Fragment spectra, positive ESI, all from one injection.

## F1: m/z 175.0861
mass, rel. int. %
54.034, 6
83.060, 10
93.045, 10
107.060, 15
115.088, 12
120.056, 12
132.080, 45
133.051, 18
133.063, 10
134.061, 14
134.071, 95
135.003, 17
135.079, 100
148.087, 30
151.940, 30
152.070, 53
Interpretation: Mass differences fit HNCO to 132.080. By mass alone: 134.071 C7H8N3+, 133.051 C6H5N4+, 132.080 C9H10N+, 120.056 C6H6N3+, 107.060 C6H7N2+, 93.045 C5H5N2+, 83.060 C4H7N2+, 54.034 C3H4N+. Eluted at 489 s.

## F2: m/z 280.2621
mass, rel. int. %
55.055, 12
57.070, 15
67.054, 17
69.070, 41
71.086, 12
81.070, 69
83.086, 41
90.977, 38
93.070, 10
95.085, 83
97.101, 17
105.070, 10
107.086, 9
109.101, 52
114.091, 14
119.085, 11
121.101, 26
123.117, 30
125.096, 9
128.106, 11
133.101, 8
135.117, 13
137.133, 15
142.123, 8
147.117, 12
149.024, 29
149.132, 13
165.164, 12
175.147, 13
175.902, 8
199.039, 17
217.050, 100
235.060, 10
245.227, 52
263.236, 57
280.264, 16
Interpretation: Ion formula C18H34NO+; adduct and structure open. A better scan would help confirm this. (p = 0.98). Eluted at 484 s.
Peak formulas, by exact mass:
280.264: precursor
263.236: C18H31O+ (NH3 lost)
245.227: C18H29+ (H2O + NH3 lost)
165.164: C12H21+
149.132: C11H17+
147.117: C11H15+
142.123: C8H16NO+
137.133: C10H17+
135.117: C10H15+
133.101: C10H13+
128.106: C7H14NO+
125.096: C8H13O+
123.117: C9H15+
121.101: C9H13+
119.085: C9H11+
114.091: C6H12NO+
109.101: C8H13+
107.086: C8H11+
105.070: C8H9+
97.101: C7H13+
95.085: C7H11+
93.070: C7H9+
83.086: C6H11+
81.070: C6H9+
71.086: C5H11+
69.070: C5H9+
67.054: C5H7+
57.070: C4H9+
55.055: C4H7+

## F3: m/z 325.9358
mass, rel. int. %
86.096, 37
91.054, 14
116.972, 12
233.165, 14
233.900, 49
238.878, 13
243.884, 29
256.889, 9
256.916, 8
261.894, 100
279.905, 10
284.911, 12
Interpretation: Reads as inorganic or metal-containing ion. (p = 0.80). Eluted at 489 s.

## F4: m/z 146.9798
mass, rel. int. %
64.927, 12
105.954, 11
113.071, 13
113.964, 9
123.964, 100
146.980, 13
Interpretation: Reads as inorganic or metal-containing ion. (p = 0.80). Eluted at 494 s.

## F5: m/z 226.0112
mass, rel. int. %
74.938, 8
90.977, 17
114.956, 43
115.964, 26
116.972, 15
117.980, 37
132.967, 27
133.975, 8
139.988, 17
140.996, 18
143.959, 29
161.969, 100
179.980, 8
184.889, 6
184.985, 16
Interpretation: Reads as inorganic or metal-containing ion. (p = 0.80). Eluted at 490 s.

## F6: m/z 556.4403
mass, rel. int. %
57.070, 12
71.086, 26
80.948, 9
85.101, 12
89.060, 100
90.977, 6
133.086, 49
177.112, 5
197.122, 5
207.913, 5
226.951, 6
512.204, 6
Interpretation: [M+NH4]+ of C28H58O9; probably Octaethylene glycol monododecyl ether, CCCCCCCCCCCCOCCOCCOCCOCCOCCOCCOCCOCCO or a near isomer. Likely class: Organooxygen compounds. (p = 0.73). Eluted at 487 s.
Structure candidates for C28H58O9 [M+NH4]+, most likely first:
Octaethylene glycol monododecyl ether, CCCCCCCCCCCCOCCOCCOCCOCCOCCOCCOCCOCCO: 0.73
something else: 0.27
Peak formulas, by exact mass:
177.112: C8H17O4+
133.086: C6H13O3+
89.060: C4H9O2+
85.101: C6H13+
71.086: C5H11+
57.070: C4H9+

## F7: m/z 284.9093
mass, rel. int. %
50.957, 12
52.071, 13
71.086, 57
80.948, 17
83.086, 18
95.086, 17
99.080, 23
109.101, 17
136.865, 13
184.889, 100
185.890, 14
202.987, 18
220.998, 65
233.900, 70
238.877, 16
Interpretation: Reads as inorganic or metal-containing ion. (p = 0.80). Eluted at 489 s.

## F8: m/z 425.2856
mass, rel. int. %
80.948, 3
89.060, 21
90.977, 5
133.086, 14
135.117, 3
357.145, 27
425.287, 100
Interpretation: Tentative composition C22H42NaO6+. Likely class: Fatty Acyls. (p = 0.75). Eluted at 490 s.
Peak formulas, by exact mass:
425.287: precursor
135.117: C10H15+

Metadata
Organism: Equus quagga boehmi
Instrument: Q Exactive
Method: LC-MS/MS, Q Exactive, DDA
Material: feces
Extract: 50% methanol
Study: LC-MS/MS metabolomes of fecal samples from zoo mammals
Keywords: Feces
